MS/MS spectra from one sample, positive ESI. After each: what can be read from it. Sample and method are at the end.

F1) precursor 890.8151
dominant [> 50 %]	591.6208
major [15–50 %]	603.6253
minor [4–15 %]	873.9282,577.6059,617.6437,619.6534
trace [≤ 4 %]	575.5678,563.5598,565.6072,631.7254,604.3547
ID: The ion is C56H108NO6+. A better scan would help confirm this. Observed at 28.4 min.

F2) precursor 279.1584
dominant [> 50 %]	149.0235 [C8H5O3+]
minor [4–15 %]	279.1549
trace [≤ 4 %]	188.1921,157.9277
ID: Ion C16H23O4+, likely [M+H]+ of C16H22O4; structure open. Class: Benzene and substituted derivatives. Estimated probability 0.77. Observed at 28.5 min.
Candidates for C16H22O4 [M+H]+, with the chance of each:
  Dibutyl phthalate, CCCCOC(=O)c1ccccc1C(=O)OCCCC 0.27
  Octyl hydrogen phthalate, CCCCCCCCOC(=O)c1ccccc1C(=O)O 0.07
  Diisobutyl phthalate, CC(C)COC(=O)c1ccccc1C(=O)OCC(C)C 0.06
  other 0.60

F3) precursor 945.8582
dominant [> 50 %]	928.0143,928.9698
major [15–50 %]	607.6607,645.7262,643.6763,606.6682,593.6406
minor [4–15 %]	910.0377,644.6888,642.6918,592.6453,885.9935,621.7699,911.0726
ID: Best ion formula, uncertain: C59H113N2O6+. Another ion of the same compound would help confirm this. Observed at 28.8 min.

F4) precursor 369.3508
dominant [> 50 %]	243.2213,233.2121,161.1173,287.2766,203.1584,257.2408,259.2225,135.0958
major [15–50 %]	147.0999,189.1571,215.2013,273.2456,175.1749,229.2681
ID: The ion is C27H45+. A better scan would help confirm this. Much of the strong signal is not assigned to this ion. Observed at 28.8 min.

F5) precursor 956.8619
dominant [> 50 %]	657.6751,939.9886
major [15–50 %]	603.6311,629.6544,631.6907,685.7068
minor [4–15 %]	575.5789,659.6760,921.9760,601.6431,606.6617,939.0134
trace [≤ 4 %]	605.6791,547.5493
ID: Best ion formula, uncertain: C61H114NO6+. A better scan would help confirm this. Observed at 28.8 min.

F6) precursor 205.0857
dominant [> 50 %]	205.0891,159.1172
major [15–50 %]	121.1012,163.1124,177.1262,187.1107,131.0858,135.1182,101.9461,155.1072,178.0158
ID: Best ion formula, uncertain: C12H13O3+. A better scan would help confirm this. Observed at 29.1 min.

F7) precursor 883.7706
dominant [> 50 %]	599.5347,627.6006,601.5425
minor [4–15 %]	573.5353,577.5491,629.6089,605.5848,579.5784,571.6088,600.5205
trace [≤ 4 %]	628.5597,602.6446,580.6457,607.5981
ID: The ion is C55H104NaO6+. A better scan would help confirm this. Observed at 29.0 min.

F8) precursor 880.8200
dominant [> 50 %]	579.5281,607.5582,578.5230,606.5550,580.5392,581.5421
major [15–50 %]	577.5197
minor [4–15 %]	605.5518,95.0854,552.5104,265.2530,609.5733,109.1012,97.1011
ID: Best ion formula, uncertain: C55H108NO6+. What was isolated is the M+2 isotope of that ion. Observed at 29.0 min.

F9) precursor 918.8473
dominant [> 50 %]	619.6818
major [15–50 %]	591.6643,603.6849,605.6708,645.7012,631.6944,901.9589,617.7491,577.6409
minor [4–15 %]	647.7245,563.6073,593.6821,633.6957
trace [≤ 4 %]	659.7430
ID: The ion is C58H112NO6+. A better scan would help confirm this. Observed at 29.1 min.

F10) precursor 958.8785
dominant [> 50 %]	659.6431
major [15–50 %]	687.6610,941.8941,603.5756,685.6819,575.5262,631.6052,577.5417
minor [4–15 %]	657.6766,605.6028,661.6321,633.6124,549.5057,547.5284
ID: Best ion formula, uncertain: C61H116NO6+. A better scan would help confirm this. Observed at 29.6 min.

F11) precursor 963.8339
dominant [> 50 %]	681.7106 [C45H93O3+]
major [15–50 %]	709.7595,625.6323,597.5925 [C40H78NaO+],707.7281 [C47H95O3+],653.6776,679.6931,682.6617,599.6312
minor [4–15 %]	627.6601,945.8772,659.7324,683.6988,655.6874
ID: Best ion formula, uncertain: C61H112NaO6+. Observed at 29.6 min.

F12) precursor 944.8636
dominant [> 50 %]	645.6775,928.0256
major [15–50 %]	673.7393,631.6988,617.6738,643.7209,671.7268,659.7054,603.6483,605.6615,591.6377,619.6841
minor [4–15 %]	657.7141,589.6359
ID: Best ion formula, uncertain: C60H114NO6+. Observed at 29.2 min.

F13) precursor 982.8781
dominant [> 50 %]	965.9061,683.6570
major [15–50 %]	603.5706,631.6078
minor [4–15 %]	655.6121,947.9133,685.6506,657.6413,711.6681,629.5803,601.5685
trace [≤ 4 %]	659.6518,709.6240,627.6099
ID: Best ion formula, uncertain: C63H116NO6+. A better scan would help confirm this. Much of the strong signal is not assigned to this ion. Observed at 29.0 min.

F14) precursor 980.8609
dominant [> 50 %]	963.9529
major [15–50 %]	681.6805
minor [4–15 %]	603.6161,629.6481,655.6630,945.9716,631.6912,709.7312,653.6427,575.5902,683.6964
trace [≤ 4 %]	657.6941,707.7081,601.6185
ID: Best ion formula, uncertain: C63H114NO6+. A better scan would help confirm this. Much of the strong signal is not assigned to this ion. Observed at 28.5 min.

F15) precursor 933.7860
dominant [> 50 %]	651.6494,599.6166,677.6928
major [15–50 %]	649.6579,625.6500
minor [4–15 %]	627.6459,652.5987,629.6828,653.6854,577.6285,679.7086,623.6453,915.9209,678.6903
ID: Best ion formula, uncertain: C59H106NaO6+. A better scan would help confirm this. Observed at 28.5 min.

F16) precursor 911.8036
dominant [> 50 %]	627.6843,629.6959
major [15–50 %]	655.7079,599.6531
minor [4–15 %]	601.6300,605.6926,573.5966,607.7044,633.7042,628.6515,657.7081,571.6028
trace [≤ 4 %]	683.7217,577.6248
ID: The ion is C57H108NaO6+. A better scan would help confirm this. Observed at 29.6 min.

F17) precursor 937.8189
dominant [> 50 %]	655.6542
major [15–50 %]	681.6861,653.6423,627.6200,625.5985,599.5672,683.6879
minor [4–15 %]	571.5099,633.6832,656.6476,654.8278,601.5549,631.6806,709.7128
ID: Best ion formula, uncertain: C59H110NaO6+. A better scan would help confirm this. Observed at 29.6 min.

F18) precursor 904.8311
dominant [> 50 %]	605.5860 [C40H77O3+],577.5798
major [15–50 %]	631.6247,603.6859,887.8523
trace [≤ 4 %]	633.6248,580.5854,549.5198,581.6129,659.6760,606.4338,579.5757,591.5985,617.6159
ID: Best ion formula, uncertain: C57H110NO6+. Estimated probability 0.77. Observed at 28.7 min.

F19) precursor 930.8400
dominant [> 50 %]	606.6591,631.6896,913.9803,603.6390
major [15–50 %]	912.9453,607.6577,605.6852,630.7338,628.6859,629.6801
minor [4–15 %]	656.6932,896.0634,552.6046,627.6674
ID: Best ion formula, uncertain: C59H110NO6+. What was isolated is the M+2 isotope of that ion. Observed at 28.7 min.

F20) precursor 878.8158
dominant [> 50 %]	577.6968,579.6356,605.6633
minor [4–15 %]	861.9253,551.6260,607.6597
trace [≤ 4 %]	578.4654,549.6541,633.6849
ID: Best ion formula, uncertain: C55H108NO6+. A better scan would help confirm this. Observed at 28.9 min.

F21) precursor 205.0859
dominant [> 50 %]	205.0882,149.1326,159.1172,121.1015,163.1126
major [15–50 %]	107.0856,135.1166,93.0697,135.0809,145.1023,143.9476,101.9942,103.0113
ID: The ion is C12H13O3+. A better scan would help confirm this. Observed at 29.5 min.

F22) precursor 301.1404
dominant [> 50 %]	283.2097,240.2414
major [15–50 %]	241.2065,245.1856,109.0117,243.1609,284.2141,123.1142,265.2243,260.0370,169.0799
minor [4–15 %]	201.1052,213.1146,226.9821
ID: The ion is C16H22NaO4+. Another ion of the same compound would help confirm this. Much of the strong signal is not assigned to this ion. Observed at 29.0 min.

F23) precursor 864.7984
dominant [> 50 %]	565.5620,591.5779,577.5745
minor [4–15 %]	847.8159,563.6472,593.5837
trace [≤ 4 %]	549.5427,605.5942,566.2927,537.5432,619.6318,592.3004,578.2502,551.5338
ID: Best ion formula, uncertain: C54H106NO6+. A better scan would help confirm this. Observed at 28.4 min.

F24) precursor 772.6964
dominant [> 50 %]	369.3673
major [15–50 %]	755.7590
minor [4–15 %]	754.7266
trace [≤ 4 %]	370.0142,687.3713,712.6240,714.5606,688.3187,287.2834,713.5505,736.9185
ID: Best ion formula, uncertain: C53H90NO2+. A better scan would help confirm this. Much of the strong signal is not assigned to this ion. Observed at 29.8 min.

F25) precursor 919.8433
dominant [> 50 %]	620.6011 [C40H78NO3+],619.6044 [C41H79O3+],592.5770
major [15–50 %]	591.5674,632.5902,631.6037 [C42H79O3+],902.8647,604.5819,603.5661 [C35H75N2O5+],901.8503
minor [4–15 %]	648.6689 [C43H86NO2+],884.9849
trace [≤ 4 %]	563.5031,647.6662
ID: Best ion formula, uncertain: C57H111N2O6+. Another ion of the same compound would help confirm this. Estimated probability 0.70. Observed at 28.9 min.

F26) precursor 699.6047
dominant [> 50 %]	331.2613 [C20H36NaO2+],699.6055 [C47H80NaO2+ precursor]
major [15–50 %]	369.3522 [C27H45+]
minor [4–15 %]	332.2649,147.1171 [C11H15+],161.1327 [C12H17+],135.1171 [C10H15+]
trace [≤ 4 %]	149.1328,109.1012,95.0854,243.2107,123.1170,215.1797,121.1014
ID: Probably CE 20:2, C47H80O2, as [M+Na]+. Estimated probability 0.71. Observed at 29.4 min.

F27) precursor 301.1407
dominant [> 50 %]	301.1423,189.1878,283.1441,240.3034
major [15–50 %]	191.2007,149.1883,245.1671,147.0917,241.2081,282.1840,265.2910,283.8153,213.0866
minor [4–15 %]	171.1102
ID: Best ion formula, uncertain: C16H22NaO4+. A better scan would help confirm this. Much of the strong signal is not assigned to this ion. Observed at 29.5 min.

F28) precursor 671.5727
dominant [> 50 %]	303.2297 [C18H32NaO2+],671.5754 [C45H76NaO2+ precursor]
major [15–50 %]	369.3520 [C27H45+]
minor [4–15 %]	161.1327 [C12H17+],147.1170 [C11H15+],135.1170 [C10H15+],109.1013 [C8H13+],175.1479 [C13H19+]
trace [≤ 4 %]	149.1326,95.0854,243.2112,259.2430,121.1014,215.1785
ID: Tentatively the lipid CE 18:2 (C45H76O2, [M+Na]+). Estimated probability 0.57. Observed at 28.7 min.

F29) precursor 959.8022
dominant [> 50 %]	677.6401 [C42H86NaO4+]
major [15–50 %]	625.6451,703.6940,599.5934,675.6763,653.6738,649.6193
minor [4–15 %]	627.6424,678.6221,651.6401 [C44H84NaO+],655.6716 [C44H88NaO+],705.7158 [C47H93O3+],626.6346,942.0038
ID: Best ion formula, uncertain: C61H108NaO6+. Observed at 28.5 min.

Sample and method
Organism: Homo sapiens
Instrument: LTQ Orbitrap Velos
Material: hepatocarcinoma cell line cells
Method: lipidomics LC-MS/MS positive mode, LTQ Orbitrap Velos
Treatment: mock infection (no virus)
Extract: chloroform/methanol lipid phase (MPLEx)
Time: 24 h
Dataset: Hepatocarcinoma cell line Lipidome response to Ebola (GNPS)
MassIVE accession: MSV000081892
